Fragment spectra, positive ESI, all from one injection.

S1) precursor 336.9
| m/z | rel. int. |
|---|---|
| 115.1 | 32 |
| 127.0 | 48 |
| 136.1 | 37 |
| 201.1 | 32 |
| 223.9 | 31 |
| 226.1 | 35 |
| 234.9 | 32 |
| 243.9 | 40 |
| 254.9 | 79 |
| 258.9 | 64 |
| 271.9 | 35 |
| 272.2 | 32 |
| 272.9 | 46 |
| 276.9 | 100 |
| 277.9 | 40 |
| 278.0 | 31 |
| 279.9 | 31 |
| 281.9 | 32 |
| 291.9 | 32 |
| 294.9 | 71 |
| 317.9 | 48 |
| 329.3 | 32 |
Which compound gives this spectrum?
Likely inorganic or metal-containing ion. Estimated probability 0.65. RT = 3.0 min

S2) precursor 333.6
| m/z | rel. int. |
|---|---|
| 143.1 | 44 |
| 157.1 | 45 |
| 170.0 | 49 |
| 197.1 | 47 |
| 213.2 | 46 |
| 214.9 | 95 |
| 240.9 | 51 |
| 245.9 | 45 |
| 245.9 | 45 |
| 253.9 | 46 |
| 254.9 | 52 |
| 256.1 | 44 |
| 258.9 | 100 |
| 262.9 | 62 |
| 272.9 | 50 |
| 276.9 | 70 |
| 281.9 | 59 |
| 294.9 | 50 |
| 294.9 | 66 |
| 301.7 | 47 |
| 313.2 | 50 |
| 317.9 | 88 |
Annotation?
Likely inorganic or metal-containing ion. Estimated probability 0.65. RT = 3.1 min

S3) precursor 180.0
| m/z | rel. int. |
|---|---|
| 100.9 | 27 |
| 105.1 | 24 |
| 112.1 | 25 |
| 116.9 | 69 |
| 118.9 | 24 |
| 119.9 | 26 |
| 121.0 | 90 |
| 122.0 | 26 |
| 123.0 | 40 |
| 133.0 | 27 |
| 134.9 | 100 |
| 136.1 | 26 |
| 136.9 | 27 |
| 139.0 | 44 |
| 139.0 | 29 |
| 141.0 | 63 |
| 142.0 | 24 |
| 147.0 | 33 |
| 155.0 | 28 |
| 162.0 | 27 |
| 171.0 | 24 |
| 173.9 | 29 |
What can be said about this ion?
Likely inorganic or metal-containing ion. Estimated probability 0.65. RT = 3.1 min

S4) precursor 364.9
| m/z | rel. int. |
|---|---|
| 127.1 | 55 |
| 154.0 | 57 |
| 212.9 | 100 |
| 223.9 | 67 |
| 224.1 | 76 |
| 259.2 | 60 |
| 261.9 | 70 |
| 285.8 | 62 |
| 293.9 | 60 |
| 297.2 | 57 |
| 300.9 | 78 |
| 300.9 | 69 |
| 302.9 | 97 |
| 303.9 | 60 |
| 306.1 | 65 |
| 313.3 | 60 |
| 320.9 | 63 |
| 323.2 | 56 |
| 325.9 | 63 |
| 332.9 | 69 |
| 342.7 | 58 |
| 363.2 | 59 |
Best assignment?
Likely inorganic or metal-containing ion. Estimated probability 0.65. RT = 3.1 min

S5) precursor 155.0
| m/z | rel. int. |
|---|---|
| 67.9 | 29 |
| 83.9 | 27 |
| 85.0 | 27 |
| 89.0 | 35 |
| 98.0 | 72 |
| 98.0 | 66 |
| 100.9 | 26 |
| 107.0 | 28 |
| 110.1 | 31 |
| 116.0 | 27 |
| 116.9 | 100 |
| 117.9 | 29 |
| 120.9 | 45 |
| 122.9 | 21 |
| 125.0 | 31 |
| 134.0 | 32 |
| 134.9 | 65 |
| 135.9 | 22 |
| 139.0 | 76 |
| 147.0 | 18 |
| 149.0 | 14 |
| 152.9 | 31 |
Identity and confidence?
Likely inorganic or metal-containing ion. Estimated probability 0.65. RT = 3.4 min

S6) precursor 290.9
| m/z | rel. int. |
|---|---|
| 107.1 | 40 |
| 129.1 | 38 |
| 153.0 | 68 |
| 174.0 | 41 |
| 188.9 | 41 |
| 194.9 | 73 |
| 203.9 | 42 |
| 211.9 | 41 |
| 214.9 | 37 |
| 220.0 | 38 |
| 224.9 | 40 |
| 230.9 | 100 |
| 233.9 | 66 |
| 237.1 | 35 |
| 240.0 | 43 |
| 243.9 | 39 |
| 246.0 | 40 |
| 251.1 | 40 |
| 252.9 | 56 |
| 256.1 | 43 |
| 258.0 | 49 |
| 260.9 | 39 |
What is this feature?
Likely inorganic or metal-containing ion. Estimated probability 0.65. RT = 3.4 min

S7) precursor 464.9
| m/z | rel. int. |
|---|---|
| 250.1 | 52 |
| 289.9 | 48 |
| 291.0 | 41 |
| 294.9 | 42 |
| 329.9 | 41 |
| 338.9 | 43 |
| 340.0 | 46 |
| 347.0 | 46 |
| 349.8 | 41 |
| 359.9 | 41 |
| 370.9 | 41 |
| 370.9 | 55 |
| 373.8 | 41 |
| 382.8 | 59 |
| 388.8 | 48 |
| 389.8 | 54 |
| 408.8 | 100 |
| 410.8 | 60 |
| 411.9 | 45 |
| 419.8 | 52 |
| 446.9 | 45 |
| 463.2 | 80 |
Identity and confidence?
Likely inorganic or metal-containing ion. Estimated probability 0.65. RT = 3.8 min

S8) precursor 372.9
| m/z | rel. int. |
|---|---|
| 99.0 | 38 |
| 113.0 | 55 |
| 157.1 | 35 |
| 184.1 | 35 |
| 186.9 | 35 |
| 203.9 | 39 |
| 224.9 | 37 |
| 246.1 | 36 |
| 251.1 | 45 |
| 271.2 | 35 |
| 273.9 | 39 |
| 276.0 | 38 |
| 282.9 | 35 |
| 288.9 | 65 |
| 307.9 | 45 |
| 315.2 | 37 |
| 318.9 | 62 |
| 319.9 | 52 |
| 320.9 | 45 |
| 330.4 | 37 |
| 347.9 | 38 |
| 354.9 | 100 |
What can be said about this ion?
Likely inorganic or metal-containing ion. Estimated probability 0.65. RT = 3.9 min

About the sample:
Listed for the study as a whole: Acropora yongei, Pocillopora damicornis, Bryopsis, Halimeda
Mass spectrometer: maXis
Method: maXis instrument
Project: coral-algae laboratory interaction experiments
MassIVE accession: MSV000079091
